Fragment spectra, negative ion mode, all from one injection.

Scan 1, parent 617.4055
(57.034) 1 C3H5O-
(59.014) 4 C2H3O2-
(61.988) 6
(71.014) 4 C3H3O2-
(85.029) 6 C4H5O2-
(101.025) 1 C4H5O3-
(113.025) 3 C5H5O3-
(150.092) 1
(241.098) 3
(454.198) 4
(543.369) 2 C33H51O6-
(569.390) 1
(571.402) 5 C35H55O6-
(617.406) 100 precursor
Annotation: Ion formula C36H57O8-; adduct and structure open. Energy setting: 27.5.

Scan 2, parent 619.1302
(69.985) 6
(71.014) 15 C3H3O2-
(72.993) 4
(96.960) 4
(115.004) 15 C4H3O4-
(119.050) 50 C8H7O-
(133.014) 40 C4H5O5-
(135.045) 6 C8H7O2-
(163.040) 100 C9H7O3-
(177.019) 10 C9H5O4-
(179.035) 4 C9H7O4-
(221.045) 3
(279.051) 7 C13H11O7-
(503.138) 3
Annotation: Likely formula C28H28O16 ([M-H]-, ion C28H27O16-). Energy setting: 27.5.

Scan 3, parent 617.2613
(148.040) 22 C8H6NO2-
(150.056) 23 C8H8NO2-
(173.035) 11 C9H5N2O2-
(174.043) 29 C9H6N2O2-•
(189.067) 15 C10H9N2O2-
(190.075) 36 C10H10N2O2-•
(231.077) 12 C12H11N2O3-
(232.085) 41 C12H12N2O3-•
(244.083) 13 C10H14NO6-
(299.140) 13 C17H19N2O3-
(382.177) 39
(436.187) 20 C21H28N2O8-•
(454.198) 100 C24H28N3O6-
(617.261) 18 precursor
Annotation: Best ion formula, uncertain: C33H37N4O8-. Energy setting: 27.5.

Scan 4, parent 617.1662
(85.030) 8 C4H5O2-
(87.045) 26 C4H7O2-
(96.960) 16
(343.060) 7
(358.049) 14
(369.077) 10 C23H13O5-
(370.084) 75 C23H14O5-•
(371.091) 19
(397.072) 17 C24H13O6-
(403.081) 8
(415.082) 87 C24H15O7-
(457.093) 9 C26H17O8-
(529.114) 22 C29H21O10-
(617.166) 100 precursor
Annotation: Best ion formula, uncertain: C33H29O12-. Energy setting: 27.5.

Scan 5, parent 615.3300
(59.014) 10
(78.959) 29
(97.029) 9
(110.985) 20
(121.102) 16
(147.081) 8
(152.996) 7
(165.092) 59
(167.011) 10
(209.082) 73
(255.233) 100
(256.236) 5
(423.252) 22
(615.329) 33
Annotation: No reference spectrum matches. No confident formula. Low-mass fragments fit 121.102 C9H13-, 97.029 C5H5O2-, 59.014 C2H3O2-. Energy setting: 27.5.

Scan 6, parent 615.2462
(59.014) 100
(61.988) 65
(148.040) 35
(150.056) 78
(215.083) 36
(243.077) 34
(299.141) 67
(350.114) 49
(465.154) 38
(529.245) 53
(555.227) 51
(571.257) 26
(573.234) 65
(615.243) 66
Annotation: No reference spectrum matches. No confident formula. Losses from the precursor: CO2 to 571.257, C2H4O2 to 555.227. Low-mass fragments fit 59.014 C2H3O2-. Energy setting: 27.5.

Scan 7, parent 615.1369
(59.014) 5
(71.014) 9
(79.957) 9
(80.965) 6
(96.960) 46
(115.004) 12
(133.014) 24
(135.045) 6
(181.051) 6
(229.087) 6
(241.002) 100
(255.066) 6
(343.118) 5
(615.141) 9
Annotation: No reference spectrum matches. Candidate ion formulas, none certain: C30H31O10S2- (score 0.14, explains 96%). Low-mass fragments fit 115.004 C4H3O4-, 71.014 C3H3O2-. Energy setting: 27.5.

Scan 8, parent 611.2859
(61.988) 2
(133.030) 26 C8H5O2-
(134.037) 10 C8H6O2-•
(135.045) 52 C8H7O2-
(137.024) 6 C7H5O3-
(139.040) 3
(161.024) 80 C9H5O3-
(162.028) 2
(178.027) 3
(179.035) 26 C9H7O4-
(431.244) 10 C25H35O6-
(449.254) 46
(450.259) 3
(611.285) 100 precursor
Annotation: Best ion formula, uncertain: C34H43O10-. Energy setting: 27.5.

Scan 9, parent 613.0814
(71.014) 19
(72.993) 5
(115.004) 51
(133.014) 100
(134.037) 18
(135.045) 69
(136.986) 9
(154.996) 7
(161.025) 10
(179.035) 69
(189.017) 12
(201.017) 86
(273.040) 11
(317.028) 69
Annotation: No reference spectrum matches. No confident formula. Low-mass fragments fit 115.004 C4H3O4-, 71.014 C3H3O2-. Energy setting: 27.5.

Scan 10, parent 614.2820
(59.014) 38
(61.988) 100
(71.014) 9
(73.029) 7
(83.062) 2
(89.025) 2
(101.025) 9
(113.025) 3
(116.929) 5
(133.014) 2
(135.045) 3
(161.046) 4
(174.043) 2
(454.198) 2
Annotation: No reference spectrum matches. No confident formula. Low-mass fragments fit 101.025 C4H5O3-, 73.029 C3H5O2-, 71.014 C3H3O2-, 59.014 C2H3O2-. Energy setting: 27.5.

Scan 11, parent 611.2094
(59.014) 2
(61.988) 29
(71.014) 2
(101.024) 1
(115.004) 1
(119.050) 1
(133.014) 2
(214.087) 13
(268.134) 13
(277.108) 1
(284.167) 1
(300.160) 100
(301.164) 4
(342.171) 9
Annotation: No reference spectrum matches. Candidate ion formulas, none certain: C19H39N4O16S- (score 0.21, explains 94%). Energy setting: 27.5.

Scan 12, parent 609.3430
(61.988) 1
(117.035) 35 C8H5O-
(119.050) 47 C8H7O-
(121.030) 8 C7H5O2-
(123.045) 3
(133.030) 2
(145.029) 88 C9H5O2-
(146.033) 3
(162.032) 2
(163.040) 24 C9H7O3-
(445.295) 21
(446.300) 1
(463.305) 7
(609.343) 100 precursor
Annotation: Best ion formula, uncertain: C36H49O8-. Energy setting: 27.5.

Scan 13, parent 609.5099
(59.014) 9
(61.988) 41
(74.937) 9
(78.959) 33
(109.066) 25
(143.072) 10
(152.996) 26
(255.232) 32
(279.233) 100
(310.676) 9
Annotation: Best ion formula, uncertain: C37H69O6-. Energy setting: 27.5.

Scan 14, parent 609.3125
(59.014) 75 C2H3O2-
(71.014) 53 C3H3O2-
(85.030) 30 C4H5O2-
(101.024) 21 C4H5O3-
(113.025) 21 C5H5O3-
(125.024) 25 C6H5O3-
(143.035) 14 C6H7O4-
(287.223) 33 C16H31O4-
(431.264) 100
(449.275) 28
(465.285) 11
(473.276) 81 C24H41O9-
(474.278) 12
(491.286) 28 C24H43O10-
Annotation: Best ion formula, uncertain: C28H49O14-. Energy setting: 27.5.

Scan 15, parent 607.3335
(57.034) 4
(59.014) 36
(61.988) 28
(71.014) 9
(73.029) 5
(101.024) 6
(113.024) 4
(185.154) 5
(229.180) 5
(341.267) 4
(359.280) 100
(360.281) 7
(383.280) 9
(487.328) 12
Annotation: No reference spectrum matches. No confident formula. Low-mass fragments fit 101.024 C4H5O3-, 71.014 C3H3O2-, 59.014 C2H3O2-. Energy setting: 27.5.

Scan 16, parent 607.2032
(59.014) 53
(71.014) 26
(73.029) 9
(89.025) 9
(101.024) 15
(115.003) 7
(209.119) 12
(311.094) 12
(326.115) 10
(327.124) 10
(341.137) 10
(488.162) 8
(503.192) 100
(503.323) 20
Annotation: Ion formula C29H35O14-; adduct and structure open. Energy setting: 27.5.

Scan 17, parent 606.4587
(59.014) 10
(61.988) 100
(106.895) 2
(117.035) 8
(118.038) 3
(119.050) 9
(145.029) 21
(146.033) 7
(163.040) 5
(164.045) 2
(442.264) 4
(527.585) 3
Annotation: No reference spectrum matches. No confident formula. Low-mass fragments fit 119.050 C8H7O-, 117.035 C8H5O-, 59.014 C2H3O2-. Energy setting: 27.5.

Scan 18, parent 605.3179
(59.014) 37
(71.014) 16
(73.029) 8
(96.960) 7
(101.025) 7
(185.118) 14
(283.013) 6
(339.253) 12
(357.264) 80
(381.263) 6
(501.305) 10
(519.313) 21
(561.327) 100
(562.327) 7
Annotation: Likely formula C29H50O13 ([M-H]-, ion C29H49O13-). Energy setting: 27.5.

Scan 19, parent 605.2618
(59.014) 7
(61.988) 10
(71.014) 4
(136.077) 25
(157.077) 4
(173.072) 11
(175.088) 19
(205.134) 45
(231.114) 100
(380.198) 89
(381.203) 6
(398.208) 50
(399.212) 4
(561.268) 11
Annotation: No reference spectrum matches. No confident formula. Low-mass fragments fit 136.077 C8H10NO-, 59.014 C2H3O2-. Energy setting: 27.5.

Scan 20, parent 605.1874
(59.014) 47 C2H3O2-
(71.014) 20 C3H3O2-
(135.045) 14 C8H7O2-
(136.017) 32 C7H4O3-•
(151.040) 46 C8H7O3-
(183.012) 14
(283.096) 28
(311.092) 54 C18H15O5-
(326.116) 33 C19H18O5-•
(341.139) 100
(357.136) 46 C20H21O6-
(383.152) 18
(401.098) 13
(561.240) 39
Annotation: Likely formula C29H34O14 ([M-H]-, ion C29H33O14-). Energy setting: 27.5.
Candidates for C29H34O14 [M-H]-, with the chance of each: COc1cc(C2OCC3C(c4ccc(OC5OC(COC(=O)CC(=O)O)C(O)C(O)C5O)c(OC)c4)OCC23)ccc1O (in silico), p=0.13; something else, p=0.87

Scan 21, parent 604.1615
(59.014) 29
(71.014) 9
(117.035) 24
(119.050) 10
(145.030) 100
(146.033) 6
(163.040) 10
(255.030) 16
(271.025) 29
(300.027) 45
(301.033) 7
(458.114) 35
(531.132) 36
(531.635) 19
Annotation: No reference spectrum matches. No confident formula. Low-mass fragments fit 71.014 C3H3O2-, 59.014 C2H3O2-. Energy setting: 27.5.

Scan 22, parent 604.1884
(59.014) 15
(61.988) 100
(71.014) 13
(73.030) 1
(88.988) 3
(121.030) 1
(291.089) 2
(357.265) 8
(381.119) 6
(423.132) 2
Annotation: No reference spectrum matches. Candidate ion formulas, none certain: C25H34NO16- (score 0.88, explains 90%); C26H38NO11S2- (score 0.11, explains 100%). Assuming C25H34NO16-: main product ions: 381.119 C18H21O9-, 71.014 C3H3O2-, 59.014 C2H3O2-. Energy setting: 27.5.

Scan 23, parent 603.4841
(59.014) 100 C2H3O2-
(61.988) 6
(71.014) 1
(80.965) 7
(89.025) 1
(94.981) 1
(101.025) 1
(148.992) 1
(225.007) 1
(279.234) 1
(305.250) 2
(341.108) 1
Annotation: Best ion formula, uncertain: C34H67O8-. Energy setting: 27.5.
Candidates for C34H68O8 [M-H]-, with the chance of each: CC(O)CCCCCCCCCCCCCCCCCCCCCCCC(O)CCOC1OC(CO)C(O)C(O)C1O, p=0.13; something else, p=0.87

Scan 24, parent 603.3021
(57.034) 6 C3H5O-
(59.014) 27 C2H3O2-
(71.014) 11 C3H3O2-
(73.029) 8 C3H5O2-
(85.029) 5 C4H5O2-
(87.045) 22 C4H7O2-
(101.025) 9 C4H5O3-
(113.025) 4 C5H5O3-
(133.014) 5 C4H5O5-
(169.124) 15 C10H17O2-
(251.201) 9 C16H27O2-
(355.249) 100 C20H35O5-
(356.251) 6
(559.315) 15 C28H47O11-
Annotation: Best ion formula, uncertain: C29H47O13-. Energy setting: 27.5.

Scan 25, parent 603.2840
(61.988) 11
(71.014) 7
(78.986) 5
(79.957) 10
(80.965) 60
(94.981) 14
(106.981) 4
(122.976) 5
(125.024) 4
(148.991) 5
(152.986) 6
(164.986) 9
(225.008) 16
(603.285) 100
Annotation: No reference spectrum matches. No confident formula. Low-mass fragments fit 125.024 C6H5O3-, 71.014 C3H3O2-. Energy setting: 27.5.

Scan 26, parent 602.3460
(59.014) 23 C2H3O2-
(78.959) 9 O3P-
(152.996) 2
(168.043) 3
(205.196) 1
(224.069) 1
(242.080) 5 C7H17NO6P-
(259.242) 6
(303.233) 100 C20H31O2-
(304.236) 5
(528.309) 33
(529.313) 2
Annotation: Probably LPC 20:4, C28H50NO7P, as [M+CH3COO]-. Energy setting: 27.5.

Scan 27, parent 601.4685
(59.014) 100 C2H3O2-
(60.017) 1
(61.988) 1
(78.959) 2
(96.960) 3
(253.093) 3
(271.230) 2
(305.248) 18
Annotation: Best ion formula, uncertain: C34H65O8-. Energy setting: 27.5.

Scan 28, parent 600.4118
(59.014) 6 C2H3O2-
(61.988) 100
(144.001) 2
(352.422) 3
Annotation: Best ion formula, uncertain: C32H58NO9-. Energy setting: 27.5.

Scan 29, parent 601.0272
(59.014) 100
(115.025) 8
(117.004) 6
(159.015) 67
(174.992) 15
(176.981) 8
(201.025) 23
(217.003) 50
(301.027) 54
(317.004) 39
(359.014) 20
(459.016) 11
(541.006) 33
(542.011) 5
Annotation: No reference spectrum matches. No confident formula. Losses from the precursor: C2H4O2 to 541.006. Low-mass fragments fit 59.014 C2H3O2-. Energy setting: 27.5.

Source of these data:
Study organism: Adiantum capillus-veneris
Mass spectrometer: Q Exactive
Project: Reference metabolome of Adiantum capillus-veneris, several tissues, redundant spectra removed
